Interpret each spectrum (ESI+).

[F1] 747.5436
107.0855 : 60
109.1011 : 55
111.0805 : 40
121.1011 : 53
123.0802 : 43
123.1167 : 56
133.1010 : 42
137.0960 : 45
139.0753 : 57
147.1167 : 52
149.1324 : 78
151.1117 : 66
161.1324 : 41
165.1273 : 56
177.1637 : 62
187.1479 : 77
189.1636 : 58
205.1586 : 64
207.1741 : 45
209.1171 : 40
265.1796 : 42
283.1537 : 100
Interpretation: Fragments with one fitting formula: 165.1273 C11H17O+, 161.1324 C12H17+, 151.1117 C10H15O+, 149.1324 C11H17+, 147.1167 C11H15+, 137.0960 C9H13O+, 133.1010 C10H13+, 123.1167 C9H15+, 121.1011 C9H13+, 111.0805 C7H11O+, 109.1011 C8H13+, 107.0855 C8H11+. Candidate ion formulas, none certain: C43H76N2O6P+ 0.13. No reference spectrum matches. Elutes at 454 s.

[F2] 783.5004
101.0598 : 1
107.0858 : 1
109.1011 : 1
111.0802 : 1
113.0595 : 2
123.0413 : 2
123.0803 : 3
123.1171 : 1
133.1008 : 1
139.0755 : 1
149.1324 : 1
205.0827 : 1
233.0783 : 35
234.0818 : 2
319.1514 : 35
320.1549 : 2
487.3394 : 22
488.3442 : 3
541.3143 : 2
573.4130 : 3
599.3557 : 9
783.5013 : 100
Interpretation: Fragments with one fitting formula: 113.0595 C6H9O2+. Formula: undetermined. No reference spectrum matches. Elutes at 450 s.

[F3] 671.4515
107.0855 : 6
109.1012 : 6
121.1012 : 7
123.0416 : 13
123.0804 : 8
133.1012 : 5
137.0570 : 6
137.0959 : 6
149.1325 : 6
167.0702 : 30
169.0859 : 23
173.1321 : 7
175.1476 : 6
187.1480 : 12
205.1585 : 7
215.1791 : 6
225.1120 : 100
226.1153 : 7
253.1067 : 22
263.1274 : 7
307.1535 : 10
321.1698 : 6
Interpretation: Ion formula probably C40H63O8+. (p = 0.59). Elutes at 451 s.
Fragment ions: 107.0855 C8H11+; 109.1012 C8H13+; 121.1012 C9H13+; 133.1012 C10H13+; 137.0959 C9H13O+; 149.1325 C11H17+; 167.0702 C9H11O3+; 169.0859 C9H13O3+; 173.1321 C13H17+; 175.1476 C13H19+; 187.1480 C14H19+; 205.1585 C14H21O+; 215.1791 C16H23+; 225.1120 C12H17O4+; 253.1067 C13H17O5+; 263.1274 C15H19O4+; 307.1535 C17H23O5+; 321.1698 C18H25O5+

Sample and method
Organism or sample type: Streptomyces sp.
Acquired on: Q Exactive
Sample: extract: methanol; time: 14 days; method: C18 reversed phase, positive mode DDA, Q Exactive; medium: ISP-2 agar; material: culture extract
Study: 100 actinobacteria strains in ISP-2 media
